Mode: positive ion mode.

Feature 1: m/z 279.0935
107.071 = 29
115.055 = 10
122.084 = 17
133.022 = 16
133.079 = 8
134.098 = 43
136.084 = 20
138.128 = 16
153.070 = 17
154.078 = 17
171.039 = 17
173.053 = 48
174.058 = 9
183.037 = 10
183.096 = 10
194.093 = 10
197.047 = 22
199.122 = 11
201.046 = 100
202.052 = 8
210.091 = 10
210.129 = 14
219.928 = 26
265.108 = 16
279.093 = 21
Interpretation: Likely Triphenylphosphine oxide, O=P(c1ccccc1)(c1ccccc1)c1ccccc1 (C18H15OP, [M+H]+). The spectrum may be mixed. Observed at 12.5 min. Collision energy 15.

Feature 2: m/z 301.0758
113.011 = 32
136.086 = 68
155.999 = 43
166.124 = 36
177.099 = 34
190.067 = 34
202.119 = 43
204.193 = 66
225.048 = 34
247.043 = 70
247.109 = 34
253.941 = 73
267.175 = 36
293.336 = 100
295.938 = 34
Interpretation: Best ion formula, uncertain: C18H15NaOP+. This ion alone may not settle the call. Some main peaks are unassigned, so the spectrum may be mixed. The spectrum may be mixed. Observed at 12.6 min. Collision energy 15.

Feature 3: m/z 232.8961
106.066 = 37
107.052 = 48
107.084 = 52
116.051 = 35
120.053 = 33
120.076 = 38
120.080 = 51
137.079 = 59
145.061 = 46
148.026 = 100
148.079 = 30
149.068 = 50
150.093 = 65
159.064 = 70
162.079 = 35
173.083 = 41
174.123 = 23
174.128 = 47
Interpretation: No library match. No formula scored well. The spectrum may be mixed. Observed at 12.5 min. Collision energy 15.

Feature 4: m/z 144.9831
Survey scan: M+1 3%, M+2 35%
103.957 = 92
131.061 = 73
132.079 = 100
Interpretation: Best ion formula, uncertain: C5H2N2NaS+. A better scan would help confirm this. Observed at 13.0 min. Collision energy 15.

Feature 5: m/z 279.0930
115.057 = 9
128.059 = 5
132.082 = 11
134.095 = 7
150.081 = 5
154.081 = 4
156.081 = 6
162.977 = 6
173.051 = 30
189.140 = 4
196.111 = 10
199.122 = 7
201.046 = 100 "C12H10OP+ (*P(=O)(c1ccccc1)c1ccccc1)"
202.047 = 10
202.053 = 4
224.028 = 12
240.022 = 5
279.089 = 10
279.094 = 21 "C18H16OP+ (precursor)"
Interpretation: Likely Triphenylphosphine oxide, O=P(c1ccccc1)(c1ccccc1)c1ccccc1 (C18H15OP, [M+H]+). The spectrum may be mixed. Observed at 12.9 min. Collision energy 15.
Structure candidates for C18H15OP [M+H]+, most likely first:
  Triphenylphosphine oxide, O=P(c1ccccc1)(c1ccccc1)c1ccccc1 71%
  not listed 29%

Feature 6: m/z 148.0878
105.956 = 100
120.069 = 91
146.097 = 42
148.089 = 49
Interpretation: The ion is C8H10N3+. A better scan would help confirm this. Some main peaks are unassigned, so the spectrum may be mixed. The spectrum may be mixed. Observed at 12.8 min. Collision energy 15.

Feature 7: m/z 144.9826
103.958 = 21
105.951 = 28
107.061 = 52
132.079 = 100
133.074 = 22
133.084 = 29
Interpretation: Best ion formula, uncertain: C5H2N2NaS+. A better scan would help confirm this. Some main peaks are unassigned, so the spectrum may be mixed. The spectrum may be mixed. Observed at 12.6 min. Collision energy 15.

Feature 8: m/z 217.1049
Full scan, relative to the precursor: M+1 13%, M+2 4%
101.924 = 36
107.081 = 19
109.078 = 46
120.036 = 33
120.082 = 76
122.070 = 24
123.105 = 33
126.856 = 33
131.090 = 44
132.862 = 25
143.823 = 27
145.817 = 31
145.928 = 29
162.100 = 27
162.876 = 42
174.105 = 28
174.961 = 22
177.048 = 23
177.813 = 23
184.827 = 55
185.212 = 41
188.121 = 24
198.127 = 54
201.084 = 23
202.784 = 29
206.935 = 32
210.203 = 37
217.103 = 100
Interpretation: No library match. No formula scored well. Fragments with one fitting formula: 107.081 C3H11N2O2+. Observed at 12.7 min. Collision energy 15.

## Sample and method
MS platform: Waters SYNAPT G2-S
